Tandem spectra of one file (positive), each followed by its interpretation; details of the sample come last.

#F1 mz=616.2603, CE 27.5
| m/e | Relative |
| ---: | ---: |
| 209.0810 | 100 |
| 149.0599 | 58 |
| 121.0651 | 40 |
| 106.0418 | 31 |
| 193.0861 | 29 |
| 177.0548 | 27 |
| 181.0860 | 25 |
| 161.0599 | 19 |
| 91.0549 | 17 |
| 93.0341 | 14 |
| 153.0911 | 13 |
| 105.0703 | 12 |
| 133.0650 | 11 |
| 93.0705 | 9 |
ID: [M+NH4]+ of C28H38O14; a weak lead is COc1cc(C=CCO)cc(OC)c1OC(CO)C(O)c1cc(OC)c(OC2OC(CO)C(O)C(O)C2O)c(OC)c1 or something close to it.
Fragment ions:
209.0810 C11H13O4+
193.0861 C11H13O3+
181.0860 C10H13O3+
177.0548 C10H9O3+
161.0599 C10H9O2+
153.0911 C9H13O2+
149.0599 C9H9O2+
133.0650 C9H9O+
121.0651 C8H9O+
106.0418 C7H6O+•
105.0703 C8H9+
93.0705 C7H9+
93.0341 C6H5O+
91.0549 C7H7+

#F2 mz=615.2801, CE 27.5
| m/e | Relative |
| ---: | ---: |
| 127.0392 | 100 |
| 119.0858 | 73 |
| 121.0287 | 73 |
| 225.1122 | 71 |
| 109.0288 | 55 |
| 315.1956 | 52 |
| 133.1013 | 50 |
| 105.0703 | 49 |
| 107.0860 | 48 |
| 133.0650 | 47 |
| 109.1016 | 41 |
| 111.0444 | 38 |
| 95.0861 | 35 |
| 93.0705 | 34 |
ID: Best ion formula, uncertain: C33H43O11+.
Fragment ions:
315.1956 C20H27O3+
225.1122 C12H17O4+
133.1013 C10H13+
133.0650 C9H9O+
127.0392 C6H7O3+
121.0287 C7H5O2+
119.0858 C9H11+
111.0444 C6H7O2+
109.1016 C8H13+
109.0288 C6H5O2+
107.0860 C8H11+
105.0703 C8H9+
95.0861 C7H11+
93.0705 C7H9+

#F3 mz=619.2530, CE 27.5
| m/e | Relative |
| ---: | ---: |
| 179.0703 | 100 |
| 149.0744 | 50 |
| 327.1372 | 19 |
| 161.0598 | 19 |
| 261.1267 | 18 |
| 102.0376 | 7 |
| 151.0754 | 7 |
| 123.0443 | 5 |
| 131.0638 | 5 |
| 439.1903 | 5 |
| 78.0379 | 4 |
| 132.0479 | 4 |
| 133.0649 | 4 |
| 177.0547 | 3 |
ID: Formula candidates: C27H43N2O12S+, score 0.67. Assuming C27H43N2O12S+: main product ions: 439.1903 C21H31N2O6S+, 327.1372 C15H23N2O4S+, 261.1267 C11H21N2O3S+, 179.0703 C10H11O3+, 161.0598 C10H9O2+, 151.0754 C9H11O2+, 149.0744 C5H13N2OS+, 132.0479 C5H10NOS+, 131.0638 C5H11N2S+, 123.0443 C7H7O2+, 102.0376 C4H8NS+, 78.0379 C2H8NS+. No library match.

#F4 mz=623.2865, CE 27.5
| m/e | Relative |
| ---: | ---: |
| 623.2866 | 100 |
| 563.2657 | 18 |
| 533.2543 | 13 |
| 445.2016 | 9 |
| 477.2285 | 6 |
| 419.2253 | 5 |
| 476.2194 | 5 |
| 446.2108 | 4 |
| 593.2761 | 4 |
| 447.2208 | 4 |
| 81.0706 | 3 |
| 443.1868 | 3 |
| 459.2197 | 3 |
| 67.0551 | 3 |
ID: Best ion formula, uncertain: C36H39N4O6+.
Fragment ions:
623.2866 C36H39N4O6+ precursor
593.2761 C35H37N4O5+ (loss of CH2O)
563.2657 C34H35N4O4+ (loss of C2H4O2)
533.2543 C33H33N4O3+ (loss of C3H6O3)
476.2194 C27H30N3O5+
459.2197 C30H27N4O+
447.2208 C31H29NO2+•
445.2016 C28H29O5+
81.0706 C6H9+
67.0551 C5H7+

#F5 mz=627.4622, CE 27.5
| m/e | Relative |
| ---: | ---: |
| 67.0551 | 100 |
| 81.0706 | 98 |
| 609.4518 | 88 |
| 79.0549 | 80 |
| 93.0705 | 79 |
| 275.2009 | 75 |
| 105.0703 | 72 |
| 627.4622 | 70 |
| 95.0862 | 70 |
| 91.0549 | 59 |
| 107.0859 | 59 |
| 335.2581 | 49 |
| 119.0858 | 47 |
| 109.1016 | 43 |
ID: Best ion formula, uncertain: C39H63O6+.
Fragment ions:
627.4622 C39H63O6+ precursor
609.4518 C39H61O5+ (loss of H2O)
335.2581 C21H35O3+
275.2009 C18H27O2+
119.0858 C9H11+
109.1016 C8H13+
107.0859 C8H11+
105.0703 C8H9+
95.0862 C7H11+
93.0705 C7H9+
91.0549 C7H7+
81.0706 C6H9+
79.0549 C6H7+
67.0551 C5H7+

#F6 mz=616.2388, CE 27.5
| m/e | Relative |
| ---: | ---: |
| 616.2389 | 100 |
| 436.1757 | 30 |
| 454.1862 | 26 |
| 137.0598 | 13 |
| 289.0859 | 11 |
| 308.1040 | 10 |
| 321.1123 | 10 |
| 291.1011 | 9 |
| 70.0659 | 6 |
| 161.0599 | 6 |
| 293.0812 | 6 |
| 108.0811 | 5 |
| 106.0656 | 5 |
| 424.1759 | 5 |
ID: Best ion formula, uncertain: C31H38NO12+.
Fragment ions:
616.2389 C31H38NO12+ precursor
454.1862 C25H28NO7+
436.1757 C25H26NO6+
424.1759 C24H26NO6+
321.1123 C20H17O4+
308.1040 C19H16O4+•
293.0812 C18H13O4+
289.0859 C19H13O3+
161.0599 C10H9O2+
137.0598 C8H9O2+
108.0811 C7H10N+
106.0656 C7H8N+
70.0659 C4H8N+

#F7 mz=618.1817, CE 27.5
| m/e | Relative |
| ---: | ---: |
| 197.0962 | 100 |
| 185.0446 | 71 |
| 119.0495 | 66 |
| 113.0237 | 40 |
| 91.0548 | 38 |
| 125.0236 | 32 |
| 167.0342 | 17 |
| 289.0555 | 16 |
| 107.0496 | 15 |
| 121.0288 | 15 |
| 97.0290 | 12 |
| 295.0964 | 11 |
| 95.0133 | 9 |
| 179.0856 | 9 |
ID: Formula candidates: C29H32NO14+, score 0.83. Assuming C29H32NO14+: assigned ions: 295.0964 C18H15O4+, 289.0555 C11H13O9+, 197.0962 C14H13O+, 185.0446 C8H9O5+, 179.0856 C14H11+, 167.0342 C8H7O4+, 125.0236 C6H5O3+, 121.0288 C7H5O2+, 119.0495 C8H7O+, 113.0237 C5H5O3+, 107.0496 C7H7O+, 97.0290 C5H5O2+, 95.0133 C5H3O2+, 91.0548 C7H7+. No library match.

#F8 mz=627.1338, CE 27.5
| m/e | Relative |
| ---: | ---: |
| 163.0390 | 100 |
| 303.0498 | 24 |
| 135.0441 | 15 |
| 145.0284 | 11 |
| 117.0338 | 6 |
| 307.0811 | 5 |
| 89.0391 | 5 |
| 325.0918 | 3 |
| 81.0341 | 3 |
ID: [M+H]+ of C30H26O15; a weak lead is O=C(C=Cc1ccc(O)c(O)c1)OCC1OC(Oc2ccc(-c3oc4cc(O)cc(O)c4c(=O)c3O)cc2O)C(O)C(O)C1O or something close to it. Class: Flavonoids.
Fragment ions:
307.0811 C15H15O7+
303.0498 C15H11O7+
163.0390 C9H7O3+
145.0284 C9H5O2+
135.0441 C8H7O2+
117.0338 C8H5O+
89.0391 C7H5+

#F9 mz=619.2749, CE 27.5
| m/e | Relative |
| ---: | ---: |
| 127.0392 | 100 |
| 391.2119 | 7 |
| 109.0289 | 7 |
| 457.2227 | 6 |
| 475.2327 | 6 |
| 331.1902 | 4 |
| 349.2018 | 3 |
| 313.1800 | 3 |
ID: Best ion formula, uncertain: C32H43O12+.
Fragment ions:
475.2327 C26H35O8+
457.2227 C26H33O7+
391.2119 C22H31O6+
127.0392 C6H7O3+
109.0289 C6H5O2+

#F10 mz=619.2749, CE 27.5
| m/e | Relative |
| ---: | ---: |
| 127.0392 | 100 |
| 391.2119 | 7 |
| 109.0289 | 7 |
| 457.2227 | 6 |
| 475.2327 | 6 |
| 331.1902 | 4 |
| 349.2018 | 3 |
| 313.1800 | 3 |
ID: Best ion formula, uncertain: C32H43O12+.
Fragment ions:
475.2327 C26H35O8+
457.2227 C26H33O7+
391.2119 C22H31O6+
127.0392 C6H7O3+
109.0289 C6H5O2+

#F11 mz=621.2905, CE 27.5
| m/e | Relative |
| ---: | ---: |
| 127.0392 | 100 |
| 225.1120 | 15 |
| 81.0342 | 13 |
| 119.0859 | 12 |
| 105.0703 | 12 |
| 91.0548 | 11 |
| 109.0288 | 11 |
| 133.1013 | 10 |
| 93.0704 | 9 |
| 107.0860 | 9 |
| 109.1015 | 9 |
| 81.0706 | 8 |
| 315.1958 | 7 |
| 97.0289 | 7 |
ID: Best ion formula, uncertain: C32H45O12+.
Fragment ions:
315.1958 C20H27O3+
225.1120 C12H17O4+
133.1013 C10H13+
127.0392 C6H7O3+
119.0859 C9H11+
109.1015 C8H13+
109.0288 C6H5O2+
107.0860 C8H11+
105.0703 C8H9+
97.0289 C5H5O2+
93.0704 C7H9+
91.0548 C7H7+
81.0706 C6H9+
81.0342 C5H5O+

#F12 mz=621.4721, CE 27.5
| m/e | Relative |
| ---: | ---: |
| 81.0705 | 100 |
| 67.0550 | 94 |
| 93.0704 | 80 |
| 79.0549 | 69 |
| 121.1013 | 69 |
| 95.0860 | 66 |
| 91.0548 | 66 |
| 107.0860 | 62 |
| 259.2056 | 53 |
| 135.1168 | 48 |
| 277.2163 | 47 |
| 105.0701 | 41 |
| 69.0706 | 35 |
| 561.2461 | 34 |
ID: Formula candidates: C37H65O7+, score 0.79. If right, neutral C37H64O7, [M+H]+. Assuming C37H65O7+: peaks explained: 277.2163 C18H29O2+, 259.2056 C18H27O+, 135.1168 C10H15+, 121.1013 C9H13+, 107.0860 C8H11+, 105.0701 C8H9+, 95.0860 C7H11+, 93.0704 C7H9+, 91.0548 C7H7+, 81.0705 C6H9+, 79.0549 C6H7+, 69.0706 C5H9+, 67.0550 C5H7+. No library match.

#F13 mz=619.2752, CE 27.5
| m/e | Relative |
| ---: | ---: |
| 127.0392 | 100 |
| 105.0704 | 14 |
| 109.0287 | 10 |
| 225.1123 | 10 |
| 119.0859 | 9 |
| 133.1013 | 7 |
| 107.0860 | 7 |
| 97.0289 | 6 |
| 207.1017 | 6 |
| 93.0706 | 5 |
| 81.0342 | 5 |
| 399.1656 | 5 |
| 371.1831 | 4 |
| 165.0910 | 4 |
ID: Best ion formula, uncertain: C32H43O12+.
Fragment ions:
399.1656 C19H27O9+
225.1123 C12H17O4+
207.1017 C12H15O3+
165.0910 C10H13O2+
133.1013 C10H13+
127.0392 C6H7O3+
119.0859 C9H11+
109.0287 C6H5O2+
107.0860 C8H11+
105.0704 C8H9+
97.0289 C5H5O2+
93.0706 C7H9+
81.0342 C5H5O+

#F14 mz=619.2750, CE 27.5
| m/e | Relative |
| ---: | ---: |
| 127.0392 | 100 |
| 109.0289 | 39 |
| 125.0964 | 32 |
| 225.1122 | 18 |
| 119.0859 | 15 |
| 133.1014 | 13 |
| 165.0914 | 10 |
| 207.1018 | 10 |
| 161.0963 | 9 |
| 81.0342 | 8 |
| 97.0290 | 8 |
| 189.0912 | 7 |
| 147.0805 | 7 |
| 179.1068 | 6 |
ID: Best ion formula, uncertain: C32H43O12+.
Fragment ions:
225.1122 C12H17O4+
207.1018 C12H15O3+
189.0912 C12H13O2+
179.1068 C11H15O2+
165.0914 C10H13O2+
161.0963 C11H13O+
147.0805 C10H11O+
133.1014 C10H13+
127.0392 C6H7O3+
125.0964 C8H13O+
119.0859 C9H11+
109.0289 C6H5O2+
97.0290 C5H5O2+
81.0342 C5H5O+

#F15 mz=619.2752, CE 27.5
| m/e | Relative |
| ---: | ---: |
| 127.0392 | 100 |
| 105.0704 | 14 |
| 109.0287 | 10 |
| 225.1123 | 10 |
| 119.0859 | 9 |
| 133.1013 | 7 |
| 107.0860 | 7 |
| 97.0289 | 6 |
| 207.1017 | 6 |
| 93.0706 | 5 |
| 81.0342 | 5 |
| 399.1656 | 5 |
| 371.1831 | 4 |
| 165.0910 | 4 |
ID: Best ion formula, uncertain: C32H43O12+.
Fragment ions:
399.1656 C19H27O9+
225.1123 C12H17O4+
207.1017 C12H15O3+
165.0910 C10H13O2+
133.1013 C10H13+
127.0392 C6H7O3+
119.0859 C9H11+
109.0287 C6H5O2+
107.0860 C8H11+
105.0704 C8H9+
97.0289 C5H5O2+
93.0706 C7H9+
81.0342 C5H5O+

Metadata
Organism listed for the study: Solidago canadensis
MS platform: Q Exactive
Study: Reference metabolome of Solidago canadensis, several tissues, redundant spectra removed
